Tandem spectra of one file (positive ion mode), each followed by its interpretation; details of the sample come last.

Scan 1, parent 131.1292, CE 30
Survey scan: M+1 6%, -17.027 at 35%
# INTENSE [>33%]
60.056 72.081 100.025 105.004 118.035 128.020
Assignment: Tentative composition C5H15N4+. Some main peaks are unassigned, so the spectrum may be mixed. RT = 0.7 min

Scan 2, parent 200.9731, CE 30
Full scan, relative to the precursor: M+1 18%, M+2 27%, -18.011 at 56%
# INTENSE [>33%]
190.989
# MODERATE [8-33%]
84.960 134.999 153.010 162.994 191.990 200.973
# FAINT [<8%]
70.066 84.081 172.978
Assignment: Probably not a sample metabolite as such: magnesium adduct ion, MgC8H3NO2S+. Estimated probability 0.62. RT = 0.7 min

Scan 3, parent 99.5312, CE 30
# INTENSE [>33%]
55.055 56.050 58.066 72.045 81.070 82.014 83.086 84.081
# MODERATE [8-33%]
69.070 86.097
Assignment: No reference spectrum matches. No formula scored well. The spectrum may be mixed. RT = 0.7 min

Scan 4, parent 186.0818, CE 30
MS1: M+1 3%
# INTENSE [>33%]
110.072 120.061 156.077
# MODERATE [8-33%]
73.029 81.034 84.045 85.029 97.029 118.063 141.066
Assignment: Reads as multiply charged ion. This ion alone may not settle the call. Estimated probability 0.90. RT = 0.7 min

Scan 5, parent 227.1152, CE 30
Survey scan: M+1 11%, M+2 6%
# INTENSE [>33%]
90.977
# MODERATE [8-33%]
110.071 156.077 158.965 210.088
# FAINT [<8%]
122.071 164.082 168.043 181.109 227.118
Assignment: Tentative composition C9H15N4O3+. A better scan would help confirm this. Some main peaks are unassigned, so the spectrum may be mixed. RT = 0.7 min

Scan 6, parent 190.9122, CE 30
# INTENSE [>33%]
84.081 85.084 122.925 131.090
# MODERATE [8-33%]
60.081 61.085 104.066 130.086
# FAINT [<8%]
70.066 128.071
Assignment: Probably not a sample metabolite as such: salt cluster ion, C2H2O4NaK2+. A better scan would help confirm this. Estimated probability 0.95. The spectrum may be mixed. RT = 0.7 min

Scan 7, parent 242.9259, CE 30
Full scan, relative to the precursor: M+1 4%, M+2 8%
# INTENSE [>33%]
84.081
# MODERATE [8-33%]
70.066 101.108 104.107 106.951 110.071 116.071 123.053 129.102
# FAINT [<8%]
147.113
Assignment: Reads as inorganic or metal-containing ion. A better scan would help confirm this. Estimated probability 0.78. RT = 0.8 min

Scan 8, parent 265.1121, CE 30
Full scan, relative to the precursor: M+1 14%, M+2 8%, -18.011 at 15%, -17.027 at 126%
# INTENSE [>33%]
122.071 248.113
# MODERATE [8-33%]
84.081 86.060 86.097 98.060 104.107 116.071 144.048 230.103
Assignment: Composition C12H17N4OS+; not identified further. Class: Diazines. A better scan would help confirm this. Estimated probability 0.98. RT = 0.8 min.
Peaks:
  84.081: C5H10N+
  86.060: C4H8NO+
  86.097: C5H12N+
  98.060: C5H8NO+
  122.071: C6H8N3+
  144.048: C6H10NOS+

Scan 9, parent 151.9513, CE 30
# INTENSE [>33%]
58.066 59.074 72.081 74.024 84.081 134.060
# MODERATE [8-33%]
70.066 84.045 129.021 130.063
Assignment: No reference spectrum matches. No formula scored well. The spectrum may be mixed. RT = 0.8 min

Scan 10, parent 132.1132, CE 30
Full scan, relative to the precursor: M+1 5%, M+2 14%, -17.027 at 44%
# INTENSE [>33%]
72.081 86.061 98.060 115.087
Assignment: Likely formula C5H13N3O ([M+H]+, ion C5H14N3O+). Estimated probability 0.88. RT = 0.8 min.
Peaks:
  72.081: C4H10N+ (loss of CH4N2O)
  86.061: C4H8NO+ (loss of CH6N2)
  115.087: C5H11N2O+ (loss of NH3)
Ranked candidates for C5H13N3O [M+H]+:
  N-carbamoylputrescine, NCCCCNC(N)=O, p=0.42
  3-amino-N-(2-aminoethyl)propanamide, NCCNC(=O)CCN (in silico), p=0.04
  other, p=0.54

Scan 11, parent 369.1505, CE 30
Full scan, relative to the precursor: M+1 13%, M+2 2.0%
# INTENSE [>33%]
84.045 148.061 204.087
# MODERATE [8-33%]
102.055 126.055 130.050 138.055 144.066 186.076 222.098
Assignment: Tentative composition C13H25N2O10+. Estimated probability 0.50. RT = 0.8 min.
Peaks:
  84.045: C4H6NO+
  102.055: C4H8NO2+
  126.055: C6H8NO2+
  130.050: C5H8NO3+
  138.055: C7H8NO2+
  144.066: C6H10NO3+
  148.061: C5H10NO4+
  186.076: C8H12NO4+
  204.087: C8H14NO5+
  222.098: C8H16NO6+

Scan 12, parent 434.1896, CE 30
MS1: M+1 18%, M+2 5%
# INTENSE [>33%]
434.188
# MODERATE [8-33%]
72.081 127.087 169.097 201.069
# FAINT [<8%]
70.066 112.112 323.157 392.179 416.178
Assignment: Likely formula C17H31N5O4S2 ([M+H]+, ion C17H32N5O4S2+). Class: Carboxylic acids and derivatives. Estimated probability 0.87. RT = 0.9 min.
Peaks:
  70.066: C4H8N+
  72.081: C4H10N+
  112.112: C7H14N+
  127.087: C6H11N2O+
  169.097: C8H13N2O2+
  323.157: C12H27N4O2S2+
  392.179: C15H30N5O3S2+ (loss of C2H2O)
  416.178: C17H30N5O3S2+ (loss of H2O)
  434.188: C17H32N5O4S2+ (precursor)

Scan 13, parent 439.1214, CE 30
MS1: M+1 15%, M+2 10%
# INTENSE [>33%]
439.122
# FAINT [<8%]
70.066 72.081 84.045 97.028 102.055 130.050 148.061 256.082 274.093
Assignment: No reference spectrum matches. Tentative formulas, best first: C14H24N4O10P+ (score 0.12, explains 100%). By mass alone: 130.050 C5H8NO3+, 102.055 C4H8NO2+, 97.028 C5H5O2+, 84.045 C4H6NO+, 72.081 C4H10N+, 70.066 C4H8N+. RT = 0.9 min

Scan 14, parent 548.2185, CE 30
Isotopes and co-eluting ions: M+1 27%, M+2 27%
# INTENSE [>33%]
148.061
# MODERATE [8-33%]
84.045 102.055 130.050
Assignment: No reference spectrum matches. Tentative formulas, best first: C20H38NO16+ (score 0.66, explains 95%); C24H40NO9P2+ (score 0.29, explains 100%). If C20H38NO16+: assigned ions: 148.061 C5H10NO4+, 130.050 C5H8NO3+, 102.055 C4H8NO2+, 84.045 C4H6NO+. RT = 0.9 min

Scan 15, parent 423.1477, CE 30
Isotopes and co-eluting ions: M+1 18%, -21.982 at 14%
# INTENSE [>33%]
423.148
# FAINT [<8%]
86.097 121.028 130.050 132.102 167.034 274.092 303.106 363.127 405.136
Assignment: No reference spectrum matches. No formula scored well. Neutral losses: H2O to 405.136, C2H4O2 to 363.127. By mass alone: 132.102 C6H14NO2+, 130.050 C5H8NO3+, 86.097 C5H12N+. RT = 0.9 min

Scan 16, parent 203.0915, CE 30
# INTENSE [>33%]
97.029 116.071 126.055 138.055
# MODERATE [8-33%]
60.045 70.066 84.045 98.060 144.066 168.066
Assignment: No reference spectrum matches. No formula scored well. By mass alone: 144.066 C6H10NO3+, 138.055 C7H8NO2+, 126.055 C6H8NO2+, 98.060 C5H8NO+, 97.029 C5H5O2+, 84.045 C4H6NO+, 70.066 C4H8N+, 60.045 C2H6NO+. The spectrum may be mixed. RT = 0.9 min

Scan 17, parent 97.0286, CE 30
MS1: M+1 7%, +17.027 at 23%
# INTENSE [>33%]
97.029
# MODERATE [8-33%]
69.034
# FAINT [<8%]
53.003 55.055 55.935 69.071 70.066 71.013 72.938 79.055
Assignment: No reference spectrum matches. No formula scored well. Neutral losses: CO to 69.034. By mass alone: 71.013 C3H3O2+, 69.034 C4H5O+. RT = 1.0 min

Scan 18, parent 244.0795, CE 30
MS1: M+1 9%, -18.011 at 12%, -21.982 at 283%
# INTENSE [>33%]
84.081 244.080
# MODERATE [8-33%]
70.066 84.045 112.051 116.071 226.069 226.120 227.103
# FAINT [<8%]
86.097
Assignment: Likely formula C8H15NO6 ([M+Na]+, ion C8H15NNaO6+). Class: Organooxygen compounds. Estimated probability 0.83. RT = 1.0 min.
Peaks:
  70.066: C4H8N+
  84.045: C4H6NO+
  84.081: C5H10N+
  86.097: C5H12N+
  116.071: C5H10NO2+
  226.069: C8H13NNaO5+ (loss of H2O)
  244.080: C8H15NNaO6+ (precursor)
Ranked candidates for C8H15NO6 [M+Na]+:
  N-acetylglucosamine, CC(=O)NC1C(O)OC(CO)C(O)C1O, p=0.25
  CN(C=O)C1C(O)OC(CO)C(O)C1O, p=0.14
  N-Acetyl-D-Mannosamine, CC(=O)NC(C=O)C(O)C(O)C(O)CO, p=0.09
  other, p=0.52

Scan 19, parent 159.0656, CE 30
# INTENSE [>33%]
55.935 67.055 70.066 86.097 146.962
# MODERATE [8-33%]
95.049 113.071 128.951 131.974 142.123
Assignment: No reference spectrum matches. No formula scored well. By mass alone: 113.071 C5H9N2O+, 95.049 C6H7O+, 67.055 C5H7+. The spectrum may be mixed. RT = 1.2 min

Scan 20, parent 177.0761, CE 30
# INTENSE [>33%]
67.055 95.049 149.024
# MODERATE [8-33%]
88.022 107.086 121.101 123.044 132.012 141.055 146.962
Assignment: Likely formula C7H12O5 ([M+H]+, ion C7H13O5+). Some main peaks are unassigned, so the spectrum may be mixed. The spectrum may be mixed. RT = 1.2 min

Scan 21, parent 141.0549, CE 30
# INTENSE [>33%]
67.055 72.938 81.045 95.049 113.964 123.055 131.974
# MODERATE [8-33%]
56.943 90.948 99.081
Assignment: Tentative composition C7H9O3+. Some main peaks are unassigned, so the spectrum may be mixed. The spectrum may be mixed. RT = 1.2 min

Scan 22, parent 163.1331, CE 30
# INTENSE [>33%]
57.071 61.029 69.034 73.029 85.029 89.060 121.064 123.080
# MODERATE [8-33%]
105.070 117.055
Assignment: Likely formula C8H18O3 ([M+H]+, ion C8H19O3+). The spectrum may be mixed. RT = 1.2 min

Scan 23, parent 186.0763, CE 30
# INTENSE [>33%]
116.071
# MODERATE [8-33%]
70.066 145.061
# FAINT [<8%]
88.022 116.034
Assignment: Tentative composition C8H12NO4+. Class: Carboxylic acids and derivatives. Estimated probability 0.84. The spectrum may be mixed. RT = 1.3 min.
Peaks:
  70.066: C4H8N+
  116.071: C5H10NO2+ (loss of C3H2O2)
Ranked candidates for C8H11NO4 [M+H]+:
  2-(7-oxo-4-oxa-1-azabicyclo[3.2.0]heptan-3-yl)ethyl formate, O=COCCC1CN2C(=O)CC2O1, p=0.22
  COC(=O)C1C(C)OC2CC(=O)N21, p=0.09
  1,4-diacetyl-3-methoxyazetidin-2-one, COC1C(=O)N(C(C)=O)C1C(C)=O, p=0.05
  other, p=0.64

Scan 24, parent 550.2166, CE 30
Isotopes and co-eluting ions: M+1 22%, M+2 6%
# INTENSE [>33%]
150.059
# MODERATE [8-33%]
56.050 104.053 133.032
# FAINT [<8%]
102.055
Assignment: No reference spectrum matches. Tentative formulas, best first: C20H40NO14S+ (score 0.12, explains 100%). By mass alone: 56.050 C3H6N+. RT = 1.3 min

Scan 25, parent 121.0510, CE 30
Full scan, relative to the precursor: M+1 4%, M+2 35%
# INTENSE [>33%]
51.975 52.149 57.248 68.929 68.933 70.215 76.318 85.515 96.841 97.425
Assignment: Tentative composition C5H5N4+. Some main peaks are unassigned, so the spectrum may be mixed. RT = 1.3 min

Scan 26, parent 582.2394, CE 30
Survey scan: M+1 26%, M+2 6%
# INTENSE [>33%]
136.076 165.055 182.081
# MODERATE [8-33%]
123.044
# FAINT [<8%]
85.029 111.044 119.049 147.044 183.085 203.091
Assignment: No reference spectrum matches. No formula scored well. By mass alone: 136.076 C8H10NO+, 123.044 C7H7O2+. RT = 1.3 min

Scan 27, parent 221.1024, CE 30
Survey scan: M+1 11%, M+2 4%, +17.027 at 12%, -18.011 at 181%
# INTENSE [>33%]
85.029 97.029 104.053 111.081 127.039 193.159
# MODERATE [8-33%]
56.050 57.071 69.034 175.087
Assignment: Tentative composition C9H17O6+. Estimated probability 0.57. RT = 1.3 min.
Peaks:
  57.071: C4H9+
  69.034: C4H5O+
  85.029: C4H5O2+
  97.029: C5H5O2+
  111.081: C7H11O+
  127.039: C6H7O3+ (loss of C3H10O3)

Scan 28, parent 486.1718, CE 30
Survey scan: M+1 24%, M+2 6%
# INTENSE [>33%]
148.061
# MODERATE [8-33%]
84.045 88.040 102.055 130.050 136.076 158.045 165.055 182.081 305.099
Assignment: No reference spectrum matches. Tentative formulas, best first: C20H28N3O11+ (score 0.74, explains 97%); C29H25FNO5+ (score 0.21, explains 95%). The first would be C20H27N3O11 as [M+H]+. If C20H28N3O11+: fragment formulas: 305.099 C11H17N2O8+, 182.081 C9H12NO3+, 165.055 C9H9O3+, 158.045 C6H8NO4+, 148.061 C5H10NO4+, 136.076 C8H10NO+, 130.050 C5H8NO3+, 102.055 C4H8NO2+, 88.040 C3H6NO2+, 84.045 C4H6NO+. RT = 1.4 min

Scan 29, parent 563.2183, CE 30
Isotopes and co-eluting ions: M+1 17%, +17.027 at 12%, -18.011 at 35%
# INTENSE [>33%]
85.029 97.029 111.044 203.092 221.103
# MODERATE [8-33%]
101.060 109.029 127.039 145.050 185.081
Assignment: Likely formula C21H38O17 ([M+H]+, ion C21H39O17+). Estimated probability 0.90. RT = 1.4 min.
Peaks:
  85.029: C4H5O2+
  97.029: C5H5O2+
  101.060: C5H9O2+
  109.029: C6H5O2+
  111.044: C6H7O2+
  127.039: C6H7O3+
  145.050: C6H9O4+
  185.081: C9H13O4+
  203.092: C9H15O5+
  221.103: C9H17O6+

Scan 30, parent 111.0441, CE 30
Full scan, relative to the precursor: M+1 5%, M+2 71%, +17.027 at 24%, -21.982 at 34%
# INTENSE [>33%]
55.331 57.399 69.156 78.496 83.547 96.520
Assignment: Tentative composition C6H7O2+. Possibly formed in the source. Some main peaks are unassigned, so the spectrum may be mixed. RT = 1.4 min

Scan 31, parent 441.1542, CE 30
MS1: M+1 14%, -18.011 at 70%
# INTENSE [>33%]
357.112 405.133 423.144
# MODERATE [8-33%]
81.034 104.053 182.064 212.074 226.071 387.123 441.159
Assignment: Likely formula C16H28N2O10S ([M+H]+, ion C16H29N2O10S+). Estimated probability 0.85. RT = 1.4 min.
Peaks:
  81.034: C5H5O+
  104.053: C4H10NS+
  182.064: C9H12NOS+
  212.074: C10H14NO2S+
  226.071: C10H12NO5+
  357.112: C15H21N2O6S+ (loss of CH8O4)
  387.123: C16H23N2O7S+ (loss of 3 H2O)
  405.133: C16H25N2O8S+ (loss of 2 H2O)
  423.144: C16H27N2O9S+ (loss of H2O)
  441.159: C16H29N2O10S+ (precursor)
Ranked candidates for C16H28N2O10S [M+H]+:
  CSCCC(NCC(=O)C(O)C(O)C(O)CO)C(=O)NC(CCC(=O)O)C(=O)O (in silico), p=0.19
  other, p=0.81

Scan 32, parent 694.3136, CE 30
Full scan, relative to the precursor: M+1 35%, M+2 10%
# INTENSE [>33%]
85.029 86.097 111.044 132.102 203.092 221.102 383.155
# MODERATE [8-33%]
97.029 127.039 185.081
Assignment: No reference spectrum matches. Tentative formulas, best first: C27H52NO19+ (score 0.66, explains 100%). If C27H52NO19+: peaks explained: 383.155 C15H27O11+, 221.102 C9H17O6+, 203.092 C9H15O5+, 185.081 C9H13O4+, 127.039 C6H7O3+, 111.044 C6H7O2+, 97.029 C5H5O2+, 85.029 C4H5O2+. RT = 1.5 min

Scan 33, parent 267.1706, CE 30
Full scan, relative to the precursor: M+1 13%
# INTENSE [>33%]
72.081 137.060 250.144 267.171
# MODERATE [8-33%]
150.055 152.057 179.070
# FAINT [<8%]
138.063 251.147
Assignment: [M+H]+ of C14H22N2O3; a weak lead is COc1cc(CCC(=O)NCCCCN)ccc1O or something close to it. Class: Phenols. Estimated probability 0.53. RT = 1.5 min.
Peaks:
  72.081: C4H10N+
  137.060: C8H9O2+
  150.055: C8H8NO2+
  179.070: C10H11O3+ (loss of C4H12N2)
  250.144: C14H20NO3+ (loss of NH3)
  267.171: C14H23N2O3+ (precursor)
Ranked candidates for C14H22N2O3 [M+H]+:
  COc1cc(CCC(=O)NCCCCN)ccc1O, p=0.44
  other, p=0.56

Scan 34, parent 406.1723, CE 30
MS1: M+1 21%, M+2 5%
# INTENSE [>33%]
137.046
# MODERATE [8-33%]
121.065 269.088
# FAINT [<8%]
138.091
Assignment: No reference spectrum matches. Tentative formulas, best first: C18H24N5O6+ (score 0.59, explains 89%). The first would be C18H23N5O6 as [M+H]+. If C18H24N5O6+: fragment formulas: 269.088 C10H13N4O5+, 137.046 C5H5N4O+, 121.065 C8H9O+. RT = 1.5 min

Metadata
Instrument: Thermo Scientific Q Exactive Plus
